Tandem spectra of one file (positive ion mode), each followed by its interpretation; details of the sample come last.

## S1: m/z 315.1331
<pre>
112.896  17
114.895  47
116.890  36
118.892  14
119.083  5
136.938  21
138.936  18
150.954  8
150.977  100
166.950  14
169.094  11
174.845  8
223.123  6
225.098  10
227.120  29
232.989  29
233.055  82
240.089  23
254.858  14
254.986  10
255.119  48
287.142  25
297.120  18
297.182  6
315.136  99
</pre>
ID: Best ion formula, uncertain: C17H19N2O4+. The call may need more than this one scan. Retention 23 s.

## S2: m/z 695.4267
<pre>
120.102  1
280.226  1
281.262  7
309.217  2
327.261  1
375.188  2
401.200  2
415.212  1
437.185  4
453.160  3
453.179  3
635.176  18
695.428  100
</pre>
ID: Best ion formula, uncertain: C33H68KO12+. Another ion of the same compound would help confirm this. Retention 46 s.

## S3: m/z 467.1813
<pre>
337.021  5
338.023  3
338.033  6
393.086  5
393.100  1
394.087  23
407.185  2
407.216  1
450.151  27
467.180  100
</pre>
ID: Best ion formula, uncertain: C25H32KO6+. Another ion of the same compound would help confirm this. Retention 52 s.

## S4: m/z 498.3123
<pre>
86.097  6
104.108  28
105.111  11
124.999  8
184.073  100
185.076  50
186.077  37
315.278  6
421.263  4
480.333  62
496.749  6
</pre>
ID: Small ions: 104.108 C5H14NO+, 86.097 C5H12N+. Retention 96 s.

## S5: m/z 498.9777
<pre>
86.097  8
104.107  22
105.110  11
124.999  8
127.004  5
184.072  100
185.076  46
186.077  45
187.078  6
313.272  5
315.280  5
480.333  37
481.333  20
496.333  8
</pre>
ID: Small ions: 104.107 C5H14NO+, 86.097 C5H12N+. Retention 96 s.

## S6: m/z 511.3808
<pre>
104.107  6 C5H14NO+
125.000  4 C2H6O4P+
184.073  100 C5H15NO4P+
185.076  26
493.348  17
</pre>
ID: Best ion formula, uncertain: C25H56N2O6P+. A better scan would help confirm this. Retention 112 s.

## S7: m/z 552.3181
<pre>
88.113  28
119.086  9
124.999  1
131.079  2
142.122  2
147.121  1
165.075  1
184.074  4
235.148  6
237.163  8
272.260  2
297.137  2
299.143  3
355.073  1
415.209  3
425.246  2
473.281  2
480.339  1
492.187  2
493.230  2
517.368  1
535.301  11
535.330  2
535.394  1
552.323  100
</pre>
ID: Small ions: 119.086 C9H11+, 88.113 C5H14N+. Retention 115 s.

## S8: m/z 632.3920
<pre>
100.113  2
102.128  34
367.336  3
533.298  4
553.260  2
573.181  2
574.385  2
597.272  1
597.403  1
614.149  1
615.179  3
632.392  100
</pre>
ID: Small ions: 102.128 C6H16N+, 100.113 C6H14N+. Retention 133 s.

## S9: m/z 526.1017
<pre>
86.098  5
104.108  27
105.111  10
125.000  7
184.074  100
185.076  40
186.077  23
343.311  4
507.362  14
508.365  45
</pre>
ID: Small ions: 104.108 C5H14NO+, 86.098 C5H12N+. Retention 145 s.

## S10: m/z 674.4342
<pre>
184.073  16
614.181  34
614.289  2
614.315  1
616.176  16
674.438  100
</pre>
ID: Best ion formula, uncertain: C35H65NO9P+. Another ion of the same compound would help confirm this. Retention 171 s.

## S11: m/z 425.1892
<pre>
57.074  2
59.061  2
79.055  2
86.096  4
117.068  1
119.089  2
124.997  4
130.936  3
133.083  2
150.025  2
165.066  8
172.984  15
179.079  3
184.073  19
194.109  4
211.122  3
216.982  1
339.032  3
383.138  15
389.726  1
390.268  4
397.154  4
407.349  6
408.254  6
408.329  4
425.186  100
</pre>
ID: Small ions: 86.096 C5H12N+, 79.055 C6H7+, 59.061 C2H7N2+. Retention 172 s.

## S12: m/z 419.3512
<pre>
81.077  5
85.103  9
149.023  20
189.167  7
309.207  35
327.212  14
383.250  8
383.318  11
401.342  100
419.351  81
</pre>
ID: Losses from the precursor: H2O to 401.342. Small ions: 85.103 C6H13+. Retention 191 s.

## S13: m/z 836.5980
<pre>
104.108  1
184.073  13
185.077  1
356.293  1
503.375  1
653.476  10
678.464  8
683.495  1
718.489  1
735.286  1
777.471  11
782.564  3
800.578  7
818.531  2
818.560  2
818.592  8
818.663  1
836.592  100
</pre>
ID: Losses from the precursor: H2O to 818.592, 2 H2O to 800.578. Retention 207 s.

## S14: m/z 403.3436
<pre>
57.072  5
71.085  6 C5H11+
101.064  9
149.021  14
236.937  7
347.170  18
385.331  100 C23H45O4+ loss of H2O
403.339  54 C23H47O5+ (precursor)
</pre>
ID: Ion C23H47O5+, likely [M+H]+ of C23H46O5; structure open. A better scan would help confirm this. Retention 211 s.
Ranked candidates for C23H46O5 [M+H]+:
  [3-hydroxy-2,2-bis(hydroxymethyl)propyl] octadecanoate, CCCCCCCCCCCCCCCCCC(=O)OCC(CO)(CO)CO, p=0.16
  CC(CCC(C(=O)OCC(CO)(CO)CO)C(C)CC(C)(C)C)CC(C)(C)C, p=0.05
  not listed, p=0.79

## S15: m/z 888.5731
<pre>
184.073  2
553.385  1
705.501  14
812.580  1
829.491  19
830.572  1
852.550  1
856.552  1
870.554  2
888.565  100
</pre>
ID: Ion C48H84NNaO10P+, likely [M+Na]+ of C48H84NO10P; structure open. Retention 238 s.

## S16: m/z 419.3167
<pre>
57.072  7
71.087  19
85.103  13
127.148  20 C9H19+
149.023  100 C8H5O3+
167.033  6 C8H7O4+
275.164  22 C17H23O3+
293.176  13 C17H25O4+
341.178  31
342.182  15
359.192  8
360.193  6
410.253  5
419.314  94 C26H43O4+ (precursor)
</pre>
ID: Tentatively Diisononyl phthalate, CC(C)CCCCCCOC(=O)c1ccccc1C(=O)OCCCCCCC(C)C or a related isomer (C26H42O4, [M+H]+). Class: Benzene and substituted derivatives. A better scan would help confirm this. Retention 295 s.
Ranked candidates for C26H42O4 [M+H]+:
  Diisononyl phthalate, CC(C)CCCCCCOC(=O)c1ccccc1C(=O)OCCCCCCC(C)C, p=0.36
  Bis(3,5,5-trimethylhexyl) phthalate, CC(CCOC(=O)c1ccccc1C(=O)OCCC(C)CC(C)(C)C)CC(C)(C)C, p=0.08
  Dinonyl phthalate, CCCCCCCCCOC(=O)c1ccccc1C(=O)OCCCCCCCCC, p=0.03
  bis(3,4,4-trimethylhexyl) benzene-1,2-dicarboxylate, CCC(C)(C)C(C)CCOC(=O)c1ccccc1C(=O)OCCC(C)C(C)(C)CC, p=0.03
  bis(4,5,5-trimethylhexyl) benzene-1,2-dicarboxylate, CC(CCCOC(=O)c1ccccc1C(=O)OCCCC(C)C(C)(C)C)C(C)(C)C, p=0.03
  not listed, p=0.47

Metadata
Source: Rattus norvegicus
Study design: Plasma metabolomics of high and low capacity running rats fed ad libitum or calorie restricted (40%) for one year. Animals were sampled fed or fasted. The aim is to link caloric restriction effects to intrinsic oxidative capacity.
Genotype: low capacity runner
Feeding state: Fast
Time: 52 weeks of diet
Method: reversed phase LC-QTOF
Material: plasma
Treatment: caloric restriction 40%
Data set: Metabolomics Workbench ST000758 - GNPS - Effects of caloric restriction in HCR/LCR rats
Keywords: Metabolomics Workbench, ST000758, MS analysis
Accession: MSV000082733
